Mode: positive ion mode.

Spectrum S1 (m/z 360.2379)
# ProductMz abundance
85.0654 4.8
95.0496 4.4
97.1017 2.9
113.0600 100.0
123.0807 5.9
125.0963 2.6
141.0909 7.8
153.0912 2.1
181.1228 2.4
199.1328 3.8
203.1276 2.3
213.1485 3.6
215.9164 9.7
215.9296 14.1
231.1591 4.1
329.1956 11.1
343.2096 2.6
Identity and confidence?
Ion C18H34NO6+, likely [M+NH4]+ of C18H30O6; structure open. RT 9.1 min.
Peaks:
329.1956: C17H29O6+ loss of CH5N
231.1591: C12H23O4+ loss of C6H11NO2
141.0909: C8H13O2+
123.0807: C8H11O+
113.0600: C6H9O2+
95.0496: C6H7O+
85.0654: C5H9O+

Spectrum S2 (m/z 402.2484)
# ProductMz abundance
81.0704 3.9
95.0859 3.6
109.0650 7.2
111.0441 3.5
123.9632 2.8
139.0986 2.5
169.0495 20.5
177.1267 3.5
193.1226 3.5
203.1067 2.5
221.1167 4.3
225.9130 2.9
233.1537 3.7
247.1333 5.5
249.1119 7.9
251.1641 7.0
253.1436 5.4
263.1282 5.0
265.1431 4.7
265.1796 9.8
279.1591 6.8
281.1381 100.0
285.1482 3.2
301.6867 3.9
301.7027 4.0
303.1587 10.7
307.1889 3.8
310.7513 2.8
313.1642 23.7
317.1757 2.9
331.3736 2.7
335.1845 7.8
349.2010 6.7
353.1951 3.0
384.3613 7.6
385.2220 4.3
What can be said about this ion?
Ion C20H36NO7+, likely [M+NH4]+ of C20H32O7; structure open. Much of the strong signal is not assigned to this ion. RT 9.2 min.

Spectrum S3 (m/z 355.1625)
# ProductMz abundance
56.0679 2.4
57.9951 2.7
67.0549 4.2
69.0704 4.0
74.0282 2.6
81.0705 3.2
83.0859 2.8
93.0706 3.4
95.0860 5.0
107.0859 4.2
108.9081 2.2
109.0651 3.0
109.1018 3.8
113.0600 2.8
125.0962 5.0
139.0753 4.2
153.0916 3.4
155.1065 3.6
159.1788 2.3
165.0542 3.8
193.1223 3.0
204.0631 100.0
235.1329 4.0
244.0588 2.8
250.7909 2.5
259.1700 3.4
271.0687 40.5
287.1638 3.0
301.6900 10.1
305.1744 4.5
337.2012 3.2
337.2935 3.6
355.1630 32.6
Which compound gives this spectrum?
[M+Na]+ of C18H24N2O4, probably Isoxaben, CCC(C)(CC)c1cc(NC(=O)c2c(OC)cccc2OC)on1. Class: Benzene and substituted derivatives. RT 9.2 min.
Ranked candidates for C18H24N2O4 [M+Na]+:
Isoxaben, CCC(C)(CC)c1cc(NC(=O)c2c(OC)cccc2OC)on1 (0.71)
10-(2-cyanoprop-2-enoyloxy)decyl 2-cyanoprop-2-enoate, C=C(C#N)C(=O)OCCCCCCCCCCOC(=O)C(=C)C#N (0.03)
other (0.26)
Peaks:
355.1630: precursor
271.0687: C12H12N2NaO4+ loss of C6H12
235.1329: C14H19O3+ loss of C4H5N2NaO
204.0631: C9H11NNaO3+ loss of C9H13NO
139.0753: C8H11O2+ (piece *c1c(OC)cccc1OC)
125.0962: C8H13O+
107.0859: C8H11+
95.0860: C7H11+
67.0549: C5H7+

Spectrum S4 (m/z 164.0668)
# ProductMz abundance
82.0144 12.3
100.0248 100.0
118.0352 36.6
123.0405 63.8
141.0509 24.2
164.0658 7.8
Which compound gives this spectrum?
Reads as magnesium adduct ion (MgC6H10N3O+). RT 9.2 min.

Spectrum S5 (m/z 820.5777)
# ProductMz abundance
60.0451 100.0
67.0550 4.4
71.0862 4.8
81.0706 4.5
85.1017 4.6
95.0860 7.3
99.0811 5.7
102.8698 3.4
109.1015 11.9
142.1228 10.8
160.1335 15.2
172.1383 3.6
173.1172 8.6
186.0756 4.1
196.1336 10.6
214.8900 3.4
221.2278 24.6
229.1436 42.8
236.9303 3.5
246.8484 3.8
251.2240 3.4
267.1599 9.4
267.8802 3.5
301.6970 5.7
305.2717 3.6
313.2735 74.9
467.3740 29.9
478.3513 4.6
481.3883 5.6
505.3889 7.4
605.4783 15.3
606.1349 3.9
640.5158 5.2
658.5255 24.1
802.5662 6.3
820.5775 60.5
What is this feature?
Precursor loses C6H10O5 to 658.5255. Fragments with one fitting formula: 173.1172 C9H17O3+, 160.1335 C8H18NO2+, 142.1228 C8H16NO+, 109.1015 C8H13+, 99.0811 C6H11O+, 95.0860 C7H11+. RT 9.3 min.

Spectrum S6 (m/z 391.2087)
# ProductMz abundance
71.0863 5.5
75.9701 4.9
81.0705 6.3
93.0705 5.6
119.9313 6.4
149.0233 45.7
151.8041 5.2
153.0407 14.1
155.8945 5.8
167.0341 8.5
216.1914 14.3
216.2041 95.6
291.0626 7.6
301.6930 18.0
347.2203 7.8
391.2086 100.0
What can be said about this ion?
Tentative composition C20H32NaO6+. RT 9.2 min.

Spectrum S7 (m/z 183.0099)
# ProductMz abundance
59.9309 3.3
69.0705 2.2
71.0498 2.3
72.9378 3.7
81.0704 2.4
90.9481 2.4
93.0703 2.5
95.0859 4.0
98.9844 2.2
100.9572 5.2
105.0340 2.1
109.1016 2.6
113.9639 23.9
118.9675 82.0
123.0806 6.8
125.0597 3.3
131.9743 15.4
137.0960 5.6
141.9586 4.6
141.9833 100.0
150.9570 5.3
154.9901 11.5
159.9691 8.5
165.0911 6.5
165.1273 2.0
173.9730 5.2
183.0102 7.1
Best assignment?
Likely inorganic or metal-containing ion. RT 9.1 min.

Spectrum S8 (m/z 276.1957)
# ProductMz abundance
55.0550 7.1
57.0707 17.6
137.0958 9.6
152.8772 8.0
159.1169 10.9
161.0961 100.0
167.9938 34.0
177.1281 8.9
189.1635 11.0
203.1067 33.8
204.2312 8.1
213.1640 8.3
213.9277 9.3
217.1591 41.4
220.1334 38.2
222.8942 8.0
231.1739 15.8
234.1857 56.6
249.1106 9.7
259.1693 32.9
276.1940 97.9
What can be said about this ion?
Precursor loses NH3 to 259.1693, C2H2O to 234.1857, CH3NO to 231.1739, C4H8 to 220.1334. Tentative formulas, best first: C17H26NO2+, score 0.88. If C17H26NO2+: assigned ions: 259.1693 C17H23O2+, 234.1857 C15H24NO+, 231.1739 C16H23O+, 220.1334 C13H18NO2+, 217.1591 C15H21O+, 213.1640 C16H21+, 203.1067 C13H15O2+, 189.1635 C14H21+, 177.1281 C12H17O+, 161.0961 C11H13O+, 159.1169 C12H15+, 137.0958 C9H13O+, 57.0707 C4H9+, 55.0550 C4H7+. RT 9.4 min.

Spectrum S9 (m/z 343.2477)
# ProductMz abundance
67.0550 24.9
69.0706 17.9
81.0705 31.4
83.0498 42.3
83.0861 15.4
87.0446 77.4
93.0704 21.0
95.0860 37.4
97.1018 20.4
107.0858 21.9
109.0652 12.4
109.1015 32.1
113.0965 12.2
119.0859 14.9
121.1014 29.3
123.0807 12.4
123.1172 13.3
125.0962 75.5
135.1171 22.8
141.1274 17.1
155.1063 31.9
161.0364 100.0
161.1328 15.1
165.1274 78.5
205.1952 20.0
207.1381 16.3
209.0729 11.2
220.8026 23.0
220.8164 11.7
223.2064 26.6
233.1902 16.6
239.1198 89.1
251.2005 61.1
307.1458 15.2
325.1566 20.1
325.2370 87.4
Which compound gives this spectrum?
The ion is C19H35O5+. RT 9.3 min.
Peaks:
325.2370: C19H33O4+ loss of H2O
251.2005: C16H27O2+ loss of C3H8O3
233.1902: C16H25O+ loss of C3H10O4
223.2064: C15H27O+ loss of C4H8O4
205.1952: C15H25+ loss of C4H10O5
165.1274: C11H17O+ loss of C8H18O4
161.1328: C12H17+ loss of C7H18O5
155.1063: C9H15O2+ loss of C10H20O3
141.1274: C9H17O+
135.1171: C10H15+
125.0962: C8H13O+
123.1172: C9H15+
123.0807: C8H11O+
121.1014: C9H13+
119.0859: C9H11+
113.0965: C7H13O+
109.1015: C8H13+
109.0652: C7H9O+
107.0858: C8H11+
97.1018: C7H13+
95.0860: C7H11+
93.0704: C7H9+
87.0446: C4H7O2+
83.0861: C6H11+
83.0498: C5H7O+
81.0705: C6H9+
69.0706: C5H9+
67.0550: C5H7+

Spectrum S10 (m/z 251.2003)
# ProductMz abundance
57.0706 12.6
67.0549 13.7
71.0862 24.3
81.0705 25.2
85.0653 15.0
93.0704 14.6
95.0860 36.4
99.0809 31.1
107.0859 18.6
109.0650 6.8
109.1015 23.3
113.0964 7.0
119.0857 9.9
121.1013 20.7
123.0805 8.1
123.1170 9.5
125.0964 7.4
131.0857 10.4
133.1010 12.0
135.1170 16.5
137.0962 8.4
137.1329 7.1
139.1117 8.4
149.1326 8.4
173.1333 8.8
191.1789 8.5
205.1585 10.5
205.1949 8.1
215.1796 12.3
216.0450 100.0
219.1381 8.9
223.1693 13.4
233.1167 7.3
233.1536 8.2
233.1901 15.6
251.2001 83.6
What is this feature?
The ion is C16H27O2+. RT 9.4 min.
Peaks:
251.2001: precursor
233.1901: C16H25O+ loss of H2O
223.1693: C14H23O2+ loss of C2H4
215.1796: C16H23+ loss of 2 H2O
205.1949: C15H25+ loss of CH2O2
205.1585: C14H21O+ loss of C2H6O
191.1789: C14H23+ loss of C2H4O2
173.1333: C13H17+ loss of C3H10O2
149.1326: C11H17+ loss of C5H10O2
139.1117: C9H15O+ loss of C7H12O
137.1329: C10H17+ loss of C6H10O2
137.0962: C9H13O+ loss of C7H14O
135.1170: C10H15+ loss of C6H12O2
133.1010: C10H13+ loss of C6H14O2
131.0857: C10H11+ loss of C6H16O2
125.0964: C8H13O+ loss of C8H14O
123.1170: C9H15+ loss of C7H12O2
123.0805: C8H11O+ loss of C8H16O
121.1013: C9H13+ loss of C7H14O2
119.0857: C9H11+ loss of C7H16O2
113.0964: C7H13O+ loss of C9H14O
109.1015: C8H13+ loss of C8H14O2
109.0650: C7H9O+ loss of C9H18O
107.0859: C8H11+ loss of C8H16O2
99.0809: C6H11O+ loss of C10H16O
95.0860: C7H11+ loss of C9H16O2
93.0704: C7H9+ loss of C9H18O2
85.0653: C5H9O+ loss of C11H18O
81.0705: C6H9+ loss of C10H18O2
71.0862: C5H11+ loss of C11H16O2
67.0549: C5H7+ loss of C11H20O2
57.0706: C4H9+ loss of C12H18O2

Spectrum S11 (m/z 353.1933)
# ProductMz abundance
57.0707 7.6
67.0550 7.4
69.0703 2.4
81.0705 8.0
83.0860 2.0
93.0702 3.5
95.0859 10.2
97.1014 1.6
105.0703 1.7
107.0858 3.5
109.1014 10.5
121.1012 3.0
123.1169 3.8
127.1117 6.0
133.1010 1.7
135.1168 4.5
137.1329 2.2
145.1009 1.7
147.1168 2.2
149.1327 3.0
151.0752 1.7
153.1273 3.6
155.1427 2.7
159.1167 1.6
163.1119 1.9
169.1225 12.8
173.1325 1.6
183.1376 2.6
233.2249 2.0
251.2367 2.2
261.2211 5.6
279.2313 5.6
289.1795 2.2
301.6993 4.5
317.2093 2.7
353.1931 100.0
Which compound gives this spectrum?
Tentative composition C17H30NaO6+. Another ion of the same compound would help confirm this. RT 9.2 min.
Peaks:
353.1931: precursor
183.1376: C11H19O2+ loss of C6H11NaO4
173.1325: C13H17+ loss of C4H13NaO6
169.1225: C10H17O2+ loss of C7H13NaO4
163.1119: C11H15O+ loss of C6H15NaO5
159.1167: C12H15+ loss of C5H15NaO6
155.1427: C10H19O+ loss of C7H11NaO5
153.1273: C10H17O+
151.0752: C9H11O2+
149.1327: C11H17+
147.1168: C11H15+
145.1009: C11H13+
137.1329: C10H17+
135.1168: C10H15+
133.1010: C10H13+
127.1117: C8H15O+
123.1169: C9H15+
121.1012: C9H13+
109.1014: C8H13+
107.0858: C8H11+
105.0703: C8H9+
97.1014: C7H13+
95.0859: C7H11+
93.0702: C7H9+
83.0860: C6H11+
81.0705: C6H9+
69.0703: C5H9+
67.0550: C5H7+
57.0707: C4H9+

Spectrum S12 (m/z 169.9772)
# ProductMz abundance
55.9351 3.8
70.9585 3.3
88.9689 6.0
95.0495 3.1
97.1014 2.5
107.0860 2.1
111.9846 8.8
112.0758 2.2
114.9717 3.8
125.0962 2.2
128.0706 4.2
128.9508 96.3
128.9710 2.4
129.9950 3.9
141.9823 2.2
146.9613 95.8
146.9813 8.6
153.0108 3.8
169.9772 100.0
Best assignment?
Likely inorganic or metal-containing ion. RT 9.2 min.

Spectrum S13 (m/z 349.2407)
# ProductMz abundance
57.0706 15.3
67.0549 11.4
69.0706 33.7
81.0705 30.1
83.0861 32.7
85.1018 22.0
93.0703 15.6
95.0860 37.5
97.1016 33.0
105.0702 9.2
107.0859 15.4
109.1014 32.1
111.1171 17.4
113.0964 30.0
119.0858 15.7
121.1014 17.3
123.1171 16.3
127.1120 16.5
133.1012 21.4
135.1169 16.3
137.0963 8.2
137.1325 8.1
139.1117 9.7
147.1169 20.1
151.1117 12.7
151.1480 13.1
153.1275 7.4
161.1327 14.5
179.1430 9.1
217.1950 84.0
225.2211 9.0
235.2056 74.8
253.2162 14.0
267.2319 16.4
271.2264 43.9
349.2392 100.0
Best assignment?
Tentative composition C18H37O4S+. Another ion of the same compound would help confirm this. RT 9.2 min.
Peaks:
349.2392: precursor
271.2264: C16H31O3+ loss of C2H6OS
267.2319: C17H31O2+ loss of CH6O2S
253.2162: C16H29O2+ loss of C2H8O2S
235.2056: C16H27O+ loss of C2H10O3S
225.2211: C15H29O+ loss of C3H8O3S
217.1950: C16H25+ loss of C2H12O4S
179.1430: C12H19O+ loss of C6H18O3S
161.1327: C12H17+ loss of C6H20O4S
153.1275: C10H17O+ loss of C8H20O3S
151.1480: C11H19+ loss of C7H18O4S
151.1117: C10H15O+ loss of C8H22O3S
147.1169: C11H15+
139.1117: C9H15O+
137.1325: C10H17+
137.0963: C9H13O+
135.1169: C10H15+
133.1012: C10H13+
127.1120: C8H15O+
123.1171: C9H15+
121.1014: C9H13+
119.0858: C9H11+
113.0964: C7H13O+
111.1171: C8H15+
109.1014: C8H13+
107.0859: C8H11+
105.0702: C8H9+
97.1016: C7H13+
95.0860: C7H11+
93.0703: C7H9+
85.1018: C6H13+
83.0861: C6H11+
81.0705: C6H9+
69.0706: C5H9+
67.0549: C5H7+
57.0706: C4H9+

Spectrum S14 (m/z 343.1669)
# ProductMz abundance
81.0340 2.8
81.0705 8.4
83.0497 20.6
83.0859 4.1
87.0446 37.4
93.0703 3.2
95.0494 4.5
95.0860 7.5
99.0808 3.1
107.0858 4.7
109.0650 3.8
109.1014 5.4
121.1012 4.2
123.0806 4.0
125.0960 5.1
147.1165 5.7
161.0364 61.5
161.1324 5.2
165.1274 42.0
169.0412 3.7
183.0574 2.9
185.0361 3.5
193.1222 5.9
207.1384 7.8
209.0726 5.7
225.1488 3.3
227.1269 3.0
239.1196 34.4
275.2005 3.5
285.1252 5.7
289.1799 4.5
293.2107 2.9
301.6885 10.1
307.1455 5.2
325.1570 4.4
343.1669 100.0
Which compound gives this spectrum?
Tentative composition C19H28KO3+. Another ion of the same compound would help confirm this. RT 9.1 min.
Peaks:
343.1669: precursor
325.1570: C19H26KO2+ loss of H2O
307.1455: C19H24KO+ loss of 2 H2O
289.1799: C18H25O3+ loss of CH3K
285.1252: C16H22KO2+ loss of C3H6O
275.2005: C18H27O2+ loss of CHKO
239.1196: C15H20K+ loss of C4H8O3
225.1488: C13H21O3+ loss of C6H7K
209.0726: C13H14K+ loss of C6H14O3
207.1384: C13H19O2+ loss of C6H9KO
193.1222: C12H17O2+ loss of C7H11KO
185.0361: C10H10KO+ loss of C9H18O2
183.0574: C11H12K+ loss of C8H16O3
169.0412: C10H10K+ loss of C9H18O3
165.1274: C11H17O+ loss of C8H11KO2
161.1324: C12H17+ loss of C7H11KO3
161.0364: C8H10KO+ loss of C11H18O2
147.1165: C11H15+ loss of C8H13KO3
125.0960: C8H13O+
123.0806: C8H11O+
121.1012: C9H13+
109.1014: C8H13+
109.0650: C7H9O+
107.0858: C8H11+
99.0808: C6H11O+
95.0860: C7H11+
95.0494: C6H7O+
93.0703: C7H9+
87.0446: C4H7O2+
83.0859: C6H11+
83.0497: C5H7O+
81.0705: C6H9+
81.0340: C5H5O+

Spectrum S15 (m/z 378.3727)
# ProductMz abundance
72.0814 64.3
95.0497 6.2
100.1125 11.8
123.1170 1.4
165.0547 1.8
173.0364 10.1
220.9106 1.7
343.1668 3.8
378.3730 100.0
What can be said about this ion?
Ion C25H48NO+, likely [M+H]+ of C25H47NO; structure open. RT 9.2 min.
Peaks:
378.3730: precursor
100.1125: C6H14N+
95.0497: C6H7O+
72.0814: C4H10N+

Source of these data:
Source given for the study: Synechococcus and Environmental
MS platform: Q-Exactive HF
Preparation in this study: DOM extracted on PPL solid phase; LC-MS/MS on Q-Exactive HF in positive mode, data-dependent MS2.
Sample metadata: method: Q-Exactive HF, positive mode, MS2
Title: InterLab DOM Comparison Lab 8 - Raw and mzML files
